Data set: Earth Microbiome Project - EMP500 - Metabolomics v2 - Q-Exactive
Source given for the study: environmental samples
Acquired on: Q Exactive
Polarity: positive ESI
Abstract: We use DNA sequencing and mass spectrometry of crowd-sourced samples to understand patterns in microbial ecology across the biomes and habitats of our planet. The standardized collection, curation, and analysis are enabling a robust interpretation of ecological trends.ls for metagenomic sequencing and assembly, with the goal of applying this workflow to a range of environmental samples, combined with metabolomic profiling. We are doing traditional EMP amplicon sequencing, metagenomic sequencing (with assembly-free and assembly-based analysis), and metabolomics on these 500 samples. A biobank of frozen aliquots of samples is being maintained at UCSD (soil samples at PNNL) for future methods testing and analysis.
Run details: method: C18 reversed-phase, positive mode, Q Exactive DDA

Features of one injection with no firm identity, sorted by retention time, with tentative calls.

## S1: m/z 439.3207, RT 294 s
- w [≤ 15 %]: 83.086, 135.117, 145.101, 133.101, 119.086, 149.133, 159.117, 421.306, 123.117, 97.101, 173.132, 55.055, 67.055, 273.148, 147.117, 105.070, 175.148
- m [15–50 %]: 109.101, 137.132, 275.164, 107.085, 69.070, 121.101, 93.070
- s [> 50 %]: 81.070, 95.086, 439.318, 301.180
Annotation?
Ion formula C29H43O3+; adduct and structure open. This scan alone may not settle the call. (p = 0.98).
Peak assignments: m/z 55.055 C4H7+ | m/z 67.055 C5H7+ | m/z 69.070 C5H9+ | m/z 81.070 C6H9+ | m/z 83.086 C6H11+ | m/z 93.070 C7H9+ | m/z 95.086 C7H11+ | m/z 97.101 C7H13+ | m/z 105.070 C8H9+ | m/z 107.085 C8H11+ | m/z 109.101 C8H13+ | m/z 119.086 C9H11+ | m/z 121.101 C9H13+ | m/z 123.117 C9H15+ | m/z 133.101 C10H13+ | m/z 135.117 C10H15+ | m/z 137.132 C10H17+ | m/z 145.101 C11H13+ | m/z 147.117 C11H15+ | m/z 149.133 C11H17+ | m/z 159.117 C12H15+ | m/z 173.132 C13H17+ | m/z 175.148 C13H19+ | m/z 273.148 C17H21O3+ | m/z 275.164 C17H23O3+ | m/z 301.180 C19H25O3+ | m/z 439.318 C29H43O3+ precursor

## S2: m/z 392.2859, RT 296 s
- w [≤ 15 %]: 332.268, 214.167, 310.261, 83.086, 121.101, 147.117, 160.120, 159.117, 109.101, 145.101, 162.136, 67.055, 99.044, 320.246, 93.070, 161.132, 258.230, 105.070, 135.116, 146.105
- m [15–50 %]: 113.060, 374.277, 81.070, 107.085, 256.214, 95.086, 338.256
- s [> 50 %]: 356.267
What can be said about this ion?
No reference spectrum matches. No formula scored well. By mass alone: 161.132 C12H17+, 159.117 C12H15+, 147.117 C11H15+, 145.101 C11H13+, 135.116 C10H15+, 121.101 C9H13+, 113.060 C6H9O2+, 109.101 C8H13+, 107.085 C8H11+, 105.070 C8H9+, 99.044 C5H7O2+, 95.086 C7H11+, 93.070 C7H9+, 83.086 C6H11+, 81.070 C6H9+, 67.055 C5H7+.

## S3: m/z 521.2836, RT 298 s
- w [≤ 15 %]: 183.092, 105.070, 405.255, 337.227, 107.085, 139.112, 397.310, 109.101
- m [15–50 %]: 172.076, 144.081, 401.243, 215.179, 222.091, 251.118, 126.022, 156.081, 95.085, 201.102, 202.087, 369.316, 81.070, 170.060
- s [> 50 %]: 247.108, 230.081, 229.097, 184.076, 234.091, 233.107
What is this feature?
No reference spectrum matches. Tentative formulas, best first: C31H41N2O3S+ (score 0.34, explains 95%). By mass alone: 156.081 C11H10N+, 144.081 C10H10N+, 139.112 C9H15O+, 109.101 C8H13+, 107.085 C8H11+, 105.070 C8H9+, 95.085 C7H11+, 81.070 C6H9+.

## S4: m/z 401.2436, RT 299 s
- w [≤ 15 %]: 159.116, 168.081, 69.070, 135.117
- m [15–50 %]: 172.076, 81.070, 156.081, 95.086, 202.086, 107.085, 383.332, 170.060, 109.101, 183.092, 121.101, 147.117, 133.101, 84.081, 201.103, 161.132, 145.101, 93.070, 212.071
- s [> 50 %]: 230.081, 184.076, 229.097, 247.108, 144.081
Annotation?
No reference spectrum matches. Tentative formulas, best first: C23H33N2O4+ (score 0.80, explains 96%). If right, neutral C23H32N2O4, [M+H]+. If C23H33N2O4+: main product ions: 247.108 C13H15N2O3+, 230.081 C13H12NO3+, 229.097 C13H13N2O2+, 212.071 C13H10NO2+, 202.086 C12H12NO2+, 201.103 C12H13N2O+, 184.076 C12H10NO+, 183.092 C12H11N2+, 172.076 C11H10NO+, 170.060 C11H8NO+, 168.081 C12H10N+, 161.132 C12H17+, 159.116 C12H15+, 156.081 C11H10N+, 147.117 C11H15+, 145.101 C11H13+, 144.081 C10H10N+, 135.117 C10H15+, 133.101 C10H13+, 121.101 C9H13+, 109.101 C8H13+, 107.085 C8H11+, 95.086 C7H11+, 93.070 C7H9+, 84.081 C5H10N+, 81.070 C6H9+, 69.070 C5H9+.

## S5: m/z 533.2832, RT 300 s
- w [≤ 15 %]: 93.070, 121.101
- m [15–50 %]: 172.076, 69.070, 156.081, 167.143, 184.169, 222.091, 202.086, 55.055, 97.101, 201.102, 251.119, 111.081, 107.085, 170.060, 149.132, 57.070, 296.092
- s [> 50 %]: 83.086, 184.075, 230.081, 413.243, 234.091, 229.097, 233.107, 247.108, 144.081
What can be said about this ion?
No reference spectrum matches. Tentative formulas, best first: C26H42N2NaO8+ (score 0.25, explains 100%). By mass alone: 167.143 C11H19O+, 156.081 C11H10N+, 149.132 C11H17+, 144.081 C10H10N+, 121.101 C9H13+, 111.081 C7H11O+, 107.085 C8H11+, 97.101 C7H13+, 93.070 C7H9+, 83.086 C6H11+, 69.070 C5H9+, 57.070 C4H9+, 55.055 C4H7+.

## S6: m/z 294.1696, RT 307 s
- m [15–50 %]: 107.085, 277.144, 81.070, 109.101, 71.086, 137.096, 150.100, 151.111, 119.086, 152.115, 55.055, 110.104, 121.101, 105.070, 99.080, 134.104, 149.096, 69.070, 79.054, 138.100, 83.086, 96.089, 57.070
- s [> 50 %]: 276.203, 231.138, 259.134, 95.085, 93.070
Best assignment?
Best ion formula, uncertain: C16H24NO4+. (p = 0.55).
Peak assignments: m/z 55.055 C4H7+ | m/z 57.070 C4H9+ | m/z 69.070 C5H9+ | m/z 71.086 C5H11+ | m/z 79.054 C6H7+ | m/z 81.070 C6H9+ | m/z 83.086 C6H11+ | m/z 93.070 C7H9+ | m/z 95.085 C7H11+ | m/z 99.080 C6H11O+ | m/z 105.070 C8H9+ | m/z 107.085 C8H11+ | m/z 109.101 C8H13+ | m/z 119.086 C9H11+ | m/z 121.101 C9H13+ | m/z 137.096 C9H13O+ | m/z 149.096 C10H13O+ | m/z 151.111 C10H15O+ | m/z 231.138 C15H19O2+ (CH5NO2 lost) | m/z 277.144 C16H21O4+ (NH3 lost)

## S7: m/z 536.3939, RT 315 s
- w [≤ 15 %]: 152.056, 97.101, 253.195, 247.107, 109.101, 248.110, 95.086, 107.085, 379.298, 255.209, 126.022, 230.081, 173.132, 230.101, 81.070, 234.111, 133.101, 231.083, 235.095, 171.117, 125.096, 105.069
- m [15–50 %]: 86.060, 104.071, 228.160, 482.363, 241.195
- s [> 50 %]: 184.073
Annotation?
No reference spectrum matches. No formula scored well. Mass differences fit 3 H2O to 482.363. By mass alone: 173.132 C13H17+, 171.117 C13H15+, 133.101 C10H13+, 125.096 C8H13O+, 109.101 C8H13+, 107.085 C8H11+, 105.069 C8H9+, 104.071 C4H10NO2+, 97.101 C7H13+, 95.086 C7H11+, 86.060 C4H8NO+, 81.070 C6H9+.

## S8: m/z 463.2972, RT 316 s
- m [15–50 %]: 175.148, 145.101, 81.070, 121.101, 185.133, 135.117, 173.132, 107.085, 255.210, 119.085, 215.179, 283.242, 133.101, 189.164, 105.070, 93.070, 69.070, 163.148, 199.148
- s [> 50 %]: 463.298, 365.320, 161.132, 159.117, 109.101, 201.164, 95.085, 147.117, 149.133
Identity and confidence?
Best ion formula, uncertain: C27H44O4P+. (p = 0.69).
Peak assignments: m/z 69.070 C5H9+ | m/z 81.070 C6H9+ | m/z 93.070 C7H9+ | m/z 95.085 C7H11+ | m/z 105.070 C8H9+ | m/z 107.085 C8H11+ | m/z 109.101 C8H13+ | m/z 119.085 C9H11+ | m/z 121.101 C9H13+ | m/z 133.101 C10H13+ | m/z 135.117 C10H15+ | m/z 145.101 C11H13+ | m/z 147.117 C11H15+ | m/z 149.133 C11H17+ | m/z 159.117 C12H15+ | m/z 161.132 C12H17+ | m/z 163.148 C12H19+ | m/z 173.132 C13H17+ | m/z 175.148 C13H19+ | m/z 185.133 C14H17+ | m/z 189.164 C14H21+ | m/z 199.148 C15H19+ | m/z 201.164 C15H21+ | m/z 215.179 C16H23+ | m/z 255.210 C19H27+ | m/z 283.242 C21H31+ | m/z 365.320 C27H41+ (H3PO4 lost) | m/z 463.298 C27H44O4P+ precursor
